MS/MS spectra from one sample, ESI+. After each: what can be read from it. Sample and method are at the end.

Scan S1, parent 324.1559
306.1866  4 | 306.1455  5 [C15H20N3O4+ (loss of H2O)] | 306.1187  4 | 288.0955  2 | 278.1391  4 | 260.1378  6 | 232.1088  2 | 209.0910  30 [C10H13N2O3+] | 207.1172  6 | 181.0973  74 [C9H13N2O2+] | 163.0884  6 | 162.0919  13 [C10H12NO+] | 133.0593  3 | 126.9486  4 | 126.0530  7 | 116.0711  33 [C5H10NO2+] | 110.0621  5 | 84.0451  30 [C4H6NO+] | 70.0672  100 | 56.0531  3
Call: Ion C15H22N3O5+, likely [M+H]+ of C15H21N3O5; structure open. (p = 0.93). RT = 2.2 min.
Ranked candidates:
  0.23 O=C1CCC(C(=O)N2CCCC2C(=O)N2CCCC2C(=O)O)N1 as [M+H]+ (in silico)
  0.05 Glu-Pro-Pro, NC(CCC(=O)O)C(=O)N1CCCC1C(=O)N1CCCC1C(=O)O as [M+H-H2O]+
  0.72 none of these

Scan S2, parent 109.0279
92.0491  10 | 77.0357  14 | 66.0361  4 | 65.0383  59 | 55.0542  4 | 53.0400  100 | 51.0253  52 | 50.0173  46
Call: Ion C6H5O2+, likely [M+H]+ of C6H4O2; structure open. RT = 2.3 min

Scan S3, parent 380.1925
380.1901  100 [precursor] | 362.1707  4 | 362.1205  2 | 344.1757  6 | 344.1595  2 | 334.1952  3 | 301.1626  3 | 282.1470  4 | 269.1629  4 | 251.1502  4 [C12H19N4O2+] | 251.0998  4 | 248.0779  2 | 237.1298  4 | 235.1472  2 | 235.1137  2 | 234.1063  4 | 225.1265  2 | 200.1027  2 | 197.1283  18 [C10H17N2O2+] | 190.1329  2 | 177.0524  4 | 170.0426  3 | 156.0762  78 [C6H10N3O2+] | 141.0618  2 | 137.0620  2 | 134.0682  3 | 129.1057  2 | 129.0645  4 | 110.0716  75 [C5H8N3+] | 95.0574  3 | 93.0466  3 | 93.0394  3 | 86.0967  14 [C5H12N+] | 84.0444  8 [C4H6NO+] | 83.0625  8
Call: Best ion formula, uncertain: C17H26N5O5+. (p = 0.84). RT = 2.3 min

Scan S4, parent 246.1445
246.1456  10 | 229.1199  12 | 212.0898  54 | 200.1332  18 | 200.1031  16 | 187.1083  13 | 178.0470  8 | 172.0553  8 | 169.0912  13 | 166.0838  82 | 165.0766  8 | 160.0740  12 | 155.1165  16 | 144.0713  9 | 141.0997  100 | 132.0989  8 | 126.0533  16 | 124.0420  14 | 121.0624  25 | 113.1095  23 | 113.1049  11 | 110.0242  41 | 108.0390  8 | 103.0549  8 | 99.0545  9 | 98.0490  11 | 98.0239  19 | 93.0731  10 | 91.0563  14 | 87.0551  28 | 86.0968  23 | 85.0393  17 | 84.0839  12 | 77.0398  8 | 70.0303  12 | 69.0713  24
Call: Ion C10H20N3O4+, likely [M+H]+ of C10H19N3O4; structure open. RT = 2.3 min

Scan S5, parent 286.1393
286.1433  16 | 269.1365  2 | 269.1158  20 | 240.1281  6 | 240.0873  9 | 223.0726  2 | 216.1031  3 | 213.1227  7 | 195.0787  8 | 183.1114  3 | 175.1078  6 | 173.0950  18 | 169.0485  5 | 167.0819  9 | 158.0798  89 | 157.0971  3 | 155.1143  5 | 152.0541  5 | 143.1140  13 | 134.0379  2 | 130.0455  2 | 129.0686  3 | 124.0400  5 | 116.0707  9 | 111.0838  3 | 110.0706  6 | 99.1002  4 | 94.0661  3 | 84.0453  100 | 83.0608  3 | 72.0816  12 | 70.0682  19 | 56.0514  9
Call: The ion is C12H20N3O5+. A better scan would help confirm this. RT = 2.3 min

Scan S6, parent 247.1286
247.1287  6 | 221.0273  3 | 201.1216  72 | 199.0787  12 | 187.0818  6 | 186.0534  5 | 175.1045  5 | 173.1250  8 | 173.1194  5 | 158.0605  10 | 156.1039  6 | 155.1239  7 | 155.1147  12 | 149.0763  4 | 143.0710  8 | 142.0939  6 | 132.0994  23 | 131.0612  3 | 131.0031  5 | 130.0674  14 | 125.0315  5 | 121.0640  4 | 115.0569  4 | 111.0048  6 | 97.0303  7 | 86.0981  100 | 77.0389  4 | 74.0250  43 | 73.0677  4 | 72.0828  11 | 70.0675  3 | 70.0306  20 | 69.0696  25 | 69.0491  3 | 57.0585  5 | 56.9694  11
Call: By mass alone: 143.0710 C7H11O3+, 69.0696 C5H9+. No confident formula. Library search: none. RT = 2.3 min

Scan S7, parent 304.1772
304.1765  58 [precursor] | 287.1505  23 [C15H19N4O2+ (loss of NH3)] | 259.1545  3 | 245.1281  100 [C14H17N2O2+ (loss of CH5N3)] | 244.1441  10 [C14H18N3O+ (loss of CH4N2O)] | 217.1336  75 [C13H17N2O+ (loss of C2H5N3O)] | 216.1479  6 | 203.0824  3 | 200.1060  45 | 199.1203  5 [C8H15N4O2+] | 175.0858  15 | 173.0960  2 | 172.1114  19 [C12H14N+] | 172.0750  5 [C11H10NO+] | 170.0955  12 [C12H12N+] | 158.0608  4 [C10H8NO+] | 157.0785  4 | 155.0839  2 | 154.0679  2 | 147.0904  4 | 144.0810  8 [C10H10N+] | 130.0652  15 [C9H8N+] | 128.0501  2 | 120.0804  23 [C8H10N+] | 118.0644  3 | 103.0555  5 [C8H7+] | 98.0608  23 [C5H8NO+] | 91.0551  21 [C7H7+] | 70.0665  6
Call: [M+H]+ of C15H21N5O2; probably N=C(N)NCCCC1NC(=O)C(Cc2ccccc2)NC1=O or a near isomer. (p = 0.72). RT = 2.3 min.
Ranked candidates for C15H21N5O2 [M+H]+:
  0.72 N=C(N)NCCCC1NC(=O)C(Cc2ccccc2)NC1=O
  0.28 none of these

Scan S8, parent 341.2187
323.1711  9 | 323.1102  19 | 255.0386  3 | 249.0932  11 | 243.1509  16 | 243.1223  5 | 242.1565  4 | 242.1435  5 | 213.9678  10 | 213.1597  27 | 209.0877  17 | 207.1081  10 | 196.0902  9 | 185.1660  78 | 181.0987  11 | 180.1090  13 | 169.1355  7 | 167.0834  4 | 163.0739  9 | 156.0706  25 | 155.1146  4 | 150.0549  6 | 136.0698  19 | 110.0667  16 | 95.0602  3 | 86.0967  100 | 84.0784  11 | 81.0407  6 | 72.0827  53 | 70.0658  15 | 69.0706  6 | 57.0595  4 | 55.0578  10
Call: By mass alone: 86.0967 C5H12N+, 70.0658 C4H8N+, 69.0706 C5H9+. No confident formula. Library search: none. RT = 2.4 min

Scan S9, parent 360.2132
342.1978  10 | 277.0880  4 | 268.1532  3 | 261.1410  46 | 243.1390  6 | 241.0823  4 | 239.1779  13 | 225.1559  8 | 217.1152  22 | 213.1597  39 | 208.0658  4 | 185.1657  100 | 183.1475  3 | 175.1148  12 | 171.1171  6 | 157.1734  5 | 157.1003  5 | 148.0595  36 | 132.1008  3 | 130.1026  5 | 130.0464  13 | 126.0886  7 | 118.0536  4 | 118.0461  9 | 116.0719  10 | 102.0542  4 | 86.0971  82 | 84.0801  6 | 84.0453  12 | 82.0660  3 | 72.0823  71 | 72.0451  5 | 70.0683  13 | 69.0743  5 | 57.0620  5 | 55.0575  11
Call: By mass alone: 171.1171 C13H15+, 116.0719 C5H10NO2+, 86.0971 C5H12N+, 84.0801 C5H10N+, 84.0453 C4H6NO+, 72.0451 C3H6NO+. No confident formula. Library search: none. RT = 2.4 min

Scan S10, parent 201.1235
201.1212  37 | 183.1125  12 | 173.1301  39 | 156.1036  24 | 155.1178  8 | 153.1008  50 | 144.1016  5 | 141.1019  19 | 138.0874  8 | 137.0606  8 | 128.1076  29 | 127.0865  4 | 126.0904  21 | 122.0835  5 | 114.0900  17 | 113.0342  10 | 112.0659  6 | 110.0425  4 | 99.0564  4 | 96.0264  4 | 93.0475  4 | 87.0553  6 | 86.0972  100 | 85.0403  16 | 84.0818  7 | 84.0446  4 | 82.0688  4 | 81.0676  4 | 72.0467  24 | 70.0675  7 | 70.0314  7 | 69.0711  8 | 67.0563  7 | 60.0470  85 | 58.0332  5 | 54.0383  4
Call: Ion C9H17N2O3+, likely [M+H]+ of C9H16N2O3; structure open. RT = 2.4 min

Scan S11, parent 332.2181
314.1387  4 | 286.1287  3 | 227.1768  14 [C12H23N2O2+] | 219.1360  5 | 201.1215  3 | 199.1808  48 [C11H23N2O+] | 172.0970  2 | 148.0717  3 | 144.1026  4 [C7H14NO2+] | 144.0492  3 | 86.0972  100 [C5H12N+] | 84.0445  4 | 72.0819  3 | 69.0714  8 | 56.0527  4
Call: Ion C15H30N3O5+, likely [M+H]+ of C15H29N3O5; structure open. (p = 0.96). RT = 2.4 min.
Ranked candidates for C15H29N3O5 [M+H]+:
  0.09 Ile-Ile-Ser, CCC(C)C(N)C(=O)NC(C(=O)NC(CO)C(=O)O)C(C)CC
  0.08 Ile-Leu-Ser, CCC(C)C(N)C(=O)NC(CC(C)C)C(=O)NC(CO)C(=O)O
  0.07 Leu-Ile-Ser, CCC(C)C(NC(=O)C(N)CC(C)C)C(=O)NC(CO)C(=O)O
  0.05 Leu-Leu-Ser, CC(C)CC(N)C(=O)NC(CC(C)C)C(=O)NC(CO)C(=O)O
  0.71 none of these

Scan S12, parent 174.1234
174.1248  19 [precursor] | 156.0776  24 | 156.0095  15 | 154.0630  17 | 146.0887  6 | 144.0757  5 | 137.9959  24 | 133.0696  4 | 130.0660  6 | 128.0444  11 | 115.0771  7 | 115.0669  4 | 111.9919  4 | 111.9830  4 | 101.0354  4 | 91.0529  4 | 87.0441  100 [C4H7O2+ (loss of C3H9N3)] | 86.0605  38 [C4H8NO+ (loss of C3H8N2O)] | 77.0366  3 | 70.0632  4 | 69.0351  23 | 68.0504  4 [C4H6N+] | 56.9842  8 | 56.9799  6 | 56.0552  5
Call: Best ion formula, uncertain: C7H16N3O2+. (p = 0.61). RT = 2.4 min.
Ranked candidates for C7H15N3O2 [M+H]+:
  0.15 4-[[amino(dimethylamino)methylidene]amino]butanoic acid, CN(C)C(N)=NCCCC(=O)O
  0.85 none of these

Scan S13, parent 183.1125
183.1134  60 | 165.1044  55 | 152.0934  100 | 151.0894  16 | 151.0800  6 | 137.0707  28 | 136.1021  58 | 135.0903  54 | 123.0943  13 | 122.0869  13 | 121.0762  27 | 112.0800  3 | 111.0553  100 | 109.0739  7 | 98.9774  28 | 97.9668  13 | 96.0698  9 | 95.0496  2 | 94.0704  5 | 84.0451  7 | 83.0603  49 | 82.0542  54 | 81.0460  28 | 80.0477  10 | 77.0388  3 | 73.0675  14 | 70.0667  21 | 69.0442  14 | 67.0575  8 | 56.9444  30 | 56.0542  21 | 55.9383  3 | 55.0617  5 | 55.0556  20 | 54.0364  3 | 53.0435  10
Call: The ion is C9H15N2O2+. A better scan would help confirm this. RT = 2.4 min

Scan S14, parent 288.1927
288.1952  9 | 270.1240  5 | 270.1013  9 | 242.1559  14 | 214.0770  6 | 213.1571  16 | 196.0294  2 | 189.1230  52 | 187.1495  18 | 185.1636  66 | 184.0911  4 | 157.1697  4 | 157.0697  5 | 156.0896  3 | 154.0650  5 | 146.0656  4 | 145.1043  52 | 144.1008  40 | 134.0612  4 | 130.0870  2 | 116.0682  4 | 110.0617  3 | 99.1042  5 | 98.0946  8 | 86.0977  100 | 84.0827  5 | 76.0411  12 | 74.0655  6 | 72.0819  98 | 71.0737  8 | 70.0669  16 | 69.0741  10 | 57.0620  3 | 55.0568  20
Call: By mass alone: 86.0977 C5H12N+, 72.0819 C4H10N+. No confident formula. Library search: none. RT = 2.4 min

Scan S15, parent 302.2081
213.1591  16 [C11H21N2O2+ (loss of C3H7NO2)] | 203.1393  13 [C9H19N2O3+ (loss of C5H9NO)] | 189.1235  9 [C8H17N2O3+] | 185.1638  47 [C10H21N2O+] | 159.1105  2 | 86.0966  100 [C5H12N+] | 72.0818  72 [C4H10N+] | 70.0662  2 | 69.0709  12 [C5H9+] | 57.0591  2 | 55.0565  13
Call: Tentatively Ile-Val-Ala, CCC(C)C(N)C(=O)NC(C(=O)NC(C)C(=O)O)C(C)C or a related isomer (C14H27N3O4, [M+H]+). (p = 0.51). RT = 2.4 min.
Ranked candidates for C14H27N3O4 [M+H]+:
  0.24 Ile-Val-Ala, CCC(C)C(N)C(=O)NC(C(=O)NC(C)C(=O)O)C(C)C
  0.04 Val-Ile-Ala, CCC(C)C(NC(=O)C(N)C(C)C)C(=O)NC(C)C(=O)O
  0.03 Leu-Val-Ala, CC(C)CC(N)C(=O)NC(C(=O)NC(C)C(=O)O)C(C)C
  0.69 none of these

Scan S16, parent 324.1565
306.1643  3 | 306.1474  11 [C15H20N3O4+ (loss of H2O)] | 283.0275  4 | 253.1506  15 | 252.0777  2 | 250.1566  2 | 250.1388  3 | 239.1511  2 | 223.1081  4 | 209.0929  16 [C10H13N2O3+] | 209.0778  5 | 205.0915  10 | 181.0965  40 [C9H13N2O2+] | 179.0886  3 | 178.0881  4 | 177.1086  6 | 177.0992  3 | 177.0835  4 | 164.0633  3 | 162.0611  3 | 159.0743  25 | 148.0759  4 | 130.0487  6 | 120.0804  100 [C8H10N+] | 116.0702  14 [C5H10NO2+] | 112.0341  3 | 103.0552  12 [C8H7+] | 91.0531  4 [C7H7+] | 84.0449  16 [C4H6NO+] | 77.0410  4 | 74.0606  3 | 70.0664  49 [C4H8N+] | 56.0530  3
Call: Ion C15H22N3O5+, likely [M+H]+ of C15H21N3O5; structure open. A better scan would help confirm this. (p = 0.71). RT = 2.4 min.
Ranked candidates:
  0.16 O=C1CCC(C(=O)N2CCCC2C(=O)N2CCCC2C(=O)O)N1 as [M+H]+ (in silico)
  0.04 Glu-Pro-Pro, NC(CCC(=O)O)C(=O)N1CCCC1C(=O)N1CCCC1C(=O)O as [M+H-H2O]+
  0.80 none of these

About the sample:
Source given for the study: vinegar
MS platform: Agilent 5977B,  TripleTOF5600
Run details: material: commercial vinegar
Study: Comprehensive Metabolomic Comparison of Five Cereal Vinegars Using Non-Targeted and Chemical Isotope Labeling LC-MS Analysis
Keywords: GC-MS, LC-MS
MassIVE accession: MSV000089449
